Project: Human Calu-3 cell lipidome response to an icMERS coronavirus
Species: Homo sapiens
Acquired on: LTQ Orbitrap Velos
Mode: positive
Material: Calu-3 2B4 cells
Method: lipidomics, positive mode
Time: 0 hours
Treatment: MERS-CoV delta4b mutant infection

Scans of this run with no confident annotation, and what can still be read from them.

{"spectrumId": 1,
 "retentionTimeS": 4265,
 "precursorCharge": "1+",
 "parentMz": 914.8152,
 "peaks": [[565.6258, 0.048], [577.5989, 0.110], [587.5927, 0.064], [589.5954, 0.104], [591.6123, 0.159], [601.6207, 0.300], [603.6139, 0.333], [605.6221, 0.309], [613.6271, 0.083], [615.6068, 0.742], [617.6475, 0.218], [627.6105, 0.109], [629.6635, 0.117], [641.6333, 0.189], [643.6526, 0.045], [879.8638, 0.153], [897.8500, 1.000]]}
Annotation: Ion formula probably C58H108NO6+. This scan alone may not settle the call.

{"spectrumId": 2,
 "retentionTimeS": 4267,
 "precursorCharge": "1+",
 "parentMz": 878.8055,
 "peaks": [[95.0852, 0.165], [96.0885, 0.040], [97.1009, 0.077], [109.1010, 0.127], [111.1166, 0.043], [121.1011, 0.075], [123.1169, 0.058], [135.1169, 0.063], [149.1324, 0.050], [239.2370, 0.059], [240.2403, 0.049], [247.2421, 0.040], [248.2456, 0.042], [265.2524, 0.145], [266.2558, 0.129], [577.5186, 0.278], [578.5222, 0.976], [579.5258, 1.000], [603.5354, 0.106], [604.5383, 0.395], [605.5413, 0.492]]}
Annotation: Small ions: 135.1169 C10H15+, 123.1169 C9H15+, 121.1011 C9H13+, 109.1010 C8H13+, 97.1009 C7H13+, 95.0852 C7H11+.

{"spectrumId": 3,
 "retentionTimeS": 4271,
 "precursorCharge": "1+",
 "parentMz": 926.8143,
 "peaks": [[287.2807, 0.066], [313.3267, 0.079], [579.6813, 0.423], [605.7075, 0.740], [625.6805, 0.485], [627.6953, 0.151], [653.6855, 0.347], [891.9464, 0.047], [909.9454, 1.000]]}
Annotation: The ion is C59H108NO6+. This scan alone may not settle the call.

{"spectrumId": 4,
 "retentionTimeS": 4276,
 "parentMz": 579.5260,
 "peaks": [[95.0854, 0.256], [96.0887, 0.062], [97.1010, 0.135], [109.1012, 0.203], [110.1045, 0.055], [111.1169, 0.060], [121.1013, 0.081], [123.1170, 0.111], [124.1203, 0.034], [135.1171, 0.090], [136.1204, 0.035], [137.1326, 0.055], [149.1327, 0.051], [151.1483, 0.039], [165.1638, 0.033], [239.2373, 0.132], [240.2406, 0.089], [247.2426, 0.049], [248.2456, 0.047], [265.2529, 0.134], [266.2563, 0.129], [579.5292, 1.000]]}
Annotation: Small ions: 165.1638 C12H21+, 151.1483 C11H19+, 149.1327 C11H17+, 137.1326 C10H17+, 135.1171 C10H15+, 123.1170 C9H15+, 121.1013 C9H13+, 111.1169 C8H15+, 109.1012 C8H13+, 97.1010 C7H13+, 95.0854 C7H11+.

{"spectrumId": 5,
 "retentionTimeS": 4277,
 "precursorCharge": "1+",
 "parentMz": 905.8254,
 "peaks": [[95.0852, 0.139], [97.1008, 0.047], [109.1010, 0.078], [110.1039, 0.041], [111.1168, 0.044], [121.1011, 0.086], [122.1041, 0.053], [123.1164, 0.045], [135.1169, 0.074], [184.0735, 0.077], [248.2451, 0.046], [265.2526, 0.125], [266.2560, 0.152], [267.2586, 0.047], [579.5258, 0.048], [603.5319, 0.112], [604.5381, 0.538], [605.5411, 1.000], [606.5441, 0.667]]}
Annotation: Ion formula probably C56H109N2O6+. This ion alone may not settle the call. Confidence 0.58.
Fragment ions: 606.5441 C38H72NO4+; 265.2526 C18H33O+; 135.1169 C10H15+; 123.1164 C9H15+; 121.1011 C9H13+; 111.1168 C8H15+; 109.1010 C8H13+; 97.1008 C7H13+; 95.0852 C7H11+

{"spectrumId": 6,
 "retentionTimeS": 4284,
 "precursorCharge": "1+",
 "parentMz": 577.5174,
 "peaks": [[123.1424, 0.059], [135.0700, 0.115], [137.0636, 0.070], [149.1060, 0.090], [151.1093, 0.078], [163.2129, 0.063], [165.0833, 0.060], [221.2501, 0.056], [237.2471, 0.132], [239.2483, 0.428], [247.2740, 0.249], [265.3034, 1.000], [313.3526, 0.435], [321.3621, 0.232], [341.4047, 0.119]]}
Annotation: The ion is C37H69O4+. This scan alone may not settle the call. Some main peaks are unassigned, so the spectrum may be mixed.

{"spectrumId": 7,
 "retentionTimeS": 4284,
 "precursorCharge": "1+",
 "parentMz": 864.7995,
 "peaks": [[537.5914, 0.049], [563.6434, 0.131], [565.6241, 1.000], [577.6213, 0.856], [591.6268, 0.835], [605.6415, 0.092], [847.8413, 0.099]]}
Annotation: Ion formula probably C54H106NO6+. This scan alone may not settle the call.

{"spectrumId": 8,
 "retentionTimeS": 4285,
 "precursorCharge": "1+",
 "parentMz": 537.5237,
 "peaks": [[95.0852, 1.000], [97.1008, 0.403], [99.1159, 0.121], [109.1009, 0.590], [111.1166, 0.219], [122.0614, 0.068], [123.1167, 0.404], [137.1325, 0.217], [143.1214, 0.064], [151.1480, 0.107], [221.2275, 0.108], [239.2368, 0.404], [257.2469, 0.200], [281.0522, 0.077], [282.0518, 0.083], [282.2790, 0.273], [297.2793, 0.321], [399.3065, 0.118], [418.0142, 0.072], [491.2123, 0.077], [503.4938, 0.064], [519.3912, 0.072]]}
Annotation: Formula candidates: C35H69O3+ (score 0.75, explains 65%). The first would be C35H68O3 as [M+H]+. If C35H69O3+: peaks explained: 297.2793 C19H37O2+, 257.2469 C16H33O2+, 239.2368 C16H31O+, 151.1480 C11H19+, 137.1325 C10H17+, 123.1167 C9H15+, 111.1166 C8H15+, 109.1009 C8H13+, 99.1159 C7H15+, 97.1008 C7H13+, 95.0852 C7H11+.

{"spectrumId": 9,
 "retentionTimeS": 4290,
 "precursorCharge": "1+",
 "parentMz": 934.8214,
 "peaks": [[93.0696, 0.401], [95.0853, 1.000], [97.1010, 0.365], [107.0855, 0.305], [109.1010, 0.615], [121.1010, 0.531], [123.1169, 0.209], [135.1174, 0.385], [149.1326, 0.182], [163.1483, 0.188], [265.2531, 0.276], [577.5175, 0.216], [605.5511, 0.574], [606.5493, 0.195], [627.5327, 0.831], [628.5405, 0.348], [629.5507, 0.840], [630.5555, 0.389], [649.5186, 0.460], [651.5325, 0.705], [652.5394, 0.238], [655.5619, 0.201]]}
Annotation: Ion formula probably C61H108NO5+. This ion alone may not settle the call. Confidence 0.68.
Fragment ions: 652.5394 C43H72O4+•; 651.5325 C43H71O4+; 649.5186 C43H69O4+; 629.5507 C41H73O4+; 628.5405 C41H72O4+•; 627.5327 C41H71O4+; 605.5511 C39H73O4+; 577.5175 C37H69O4+; 265.2531 C18H33O+; 163.1483 C12H19+; 149.1326 C11H17+; 135.1174 C10H15+; 123.1169 C9H15+; 121.1010 C9H13+; 109.1010 C8H13+; 107.0855 C8H11+; 97.1010 C7H13+; 95.0853 C7H11+; 93.0696 C7H9+

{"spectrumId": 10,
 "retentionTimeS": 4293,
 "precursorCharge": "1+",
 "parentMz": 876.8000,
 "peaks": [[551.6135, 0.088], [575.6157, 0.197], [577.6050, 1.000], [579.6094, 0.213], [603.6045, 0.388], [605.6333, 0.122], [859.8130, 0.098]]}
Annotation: The ion is C55H106NO6+. This scan alone may not settle the call.

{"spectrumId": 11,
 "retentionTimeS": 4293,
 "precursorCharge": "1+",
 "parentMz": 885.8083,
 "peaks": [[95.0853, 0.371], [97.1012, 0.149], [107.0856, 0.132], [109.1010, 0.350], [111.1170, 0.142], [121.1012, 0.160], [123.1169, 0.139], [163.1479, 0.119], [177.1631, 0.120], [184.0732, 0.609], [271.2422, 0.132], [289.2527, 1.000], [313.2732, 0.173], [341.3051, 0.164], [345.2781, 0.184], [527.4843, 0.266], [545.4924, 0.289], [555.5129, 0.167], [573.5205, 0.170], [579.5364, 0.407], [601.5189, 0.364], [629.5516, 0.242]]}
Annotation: Small ions: 163.1479 C12H19+, 123.1169 C9H15+, 121.1012 C9H13+, 111.1170 C8H15+, 109.1010 C8H13+, 107.0856 C8H11+, 97.1012 C7H13+, 95.0853 C7H11+.

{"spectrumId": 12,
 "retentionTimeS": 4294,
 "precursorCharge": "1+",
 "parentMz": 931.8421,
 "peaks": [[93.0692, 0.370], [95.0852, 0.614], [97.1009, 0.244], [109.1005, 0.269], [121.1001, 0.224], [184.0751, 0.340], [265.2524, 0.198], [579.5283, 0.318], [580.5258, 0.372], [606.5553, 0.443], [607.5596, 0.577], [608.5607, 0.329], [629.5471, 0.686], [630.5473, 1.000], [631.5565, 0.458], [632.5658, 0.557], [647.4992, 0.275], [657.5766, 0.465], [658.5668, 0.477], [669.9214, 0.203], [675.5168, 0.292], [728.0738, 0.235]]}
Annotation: Small ions: 109.1005 C8H13+, 97.1009 C7H13+, 95.0852 C7H11+, 93.0692 C7H9+.

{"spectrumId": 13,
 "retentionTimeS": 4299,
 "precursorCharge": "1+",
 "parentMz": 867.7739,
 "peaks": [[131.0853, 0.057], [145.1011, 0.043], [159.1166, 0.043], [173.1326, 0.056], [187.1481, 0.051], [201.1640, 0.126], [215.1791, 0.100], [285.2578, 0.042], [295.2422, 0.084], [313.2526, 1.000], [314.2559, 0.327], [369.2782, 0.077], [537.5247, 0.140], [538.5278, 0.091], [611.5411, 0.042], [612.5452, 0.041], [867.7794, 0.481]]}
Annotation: Small ions: 173.1326 C13H17+, 131.0853 C10H11+.

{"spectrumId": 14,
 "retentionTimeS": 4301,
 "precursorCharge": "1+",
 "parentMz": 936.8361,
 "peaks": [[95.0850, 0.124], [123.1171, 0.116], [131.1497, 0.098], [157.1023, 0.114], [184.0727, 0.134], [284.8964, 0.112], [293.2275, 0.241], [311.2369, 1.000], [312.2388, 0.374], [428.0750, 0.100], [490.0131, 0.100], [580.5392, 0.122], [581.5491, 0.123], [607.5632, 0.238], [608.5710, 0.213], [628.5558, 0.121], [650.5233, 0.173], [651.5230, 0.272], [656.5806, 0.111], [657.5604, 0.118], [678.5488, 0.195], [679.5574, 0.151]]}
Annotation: Ion formula probably C61H110NO5+. Confidence 0.74.
Fragment ions: 651.5230 C42H69NO4+•; 607.5632 C39H75O4+; 581.5491 C37H73O4+; 311.2369 C22H31O+; 293.2275 C22H29+; 184.0727 C9H12O4+•; 123.1171 C9H15+; 95.0850 C7H11+

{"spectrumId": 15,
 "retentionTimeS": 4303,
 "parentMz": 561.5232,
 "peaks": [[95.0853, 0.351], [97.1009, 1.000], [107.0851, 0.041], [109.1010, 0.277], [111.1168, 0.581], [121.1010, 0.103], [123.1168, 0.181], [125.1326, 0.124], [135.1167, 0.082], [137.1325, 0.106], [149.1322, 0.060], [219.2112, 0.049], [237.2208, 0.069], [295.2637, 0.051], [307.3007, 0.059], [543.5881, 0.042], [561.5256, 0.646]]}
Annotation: Formula candidates: C37H69O3+ (score 0.86, explains 94%). If C37H69O3+: assigned ions: 307.3007 C21H39O+, 295.2637 C19H35O2+, 237.2208 C16H29O+, 219.2112 C16H27+, 149.1322 C11H17+, 137.1325 C10H17+, 135.1167 C10H15+, 125.1326 C9H17+, 123.1168 C9H15+, 121.1010 C9H13+, 111.1168 C8H15+, 109.1010 C8H13+, 107.0851 C8H11+, 97.1009 C7H13+, 95.0853 C7H11+.
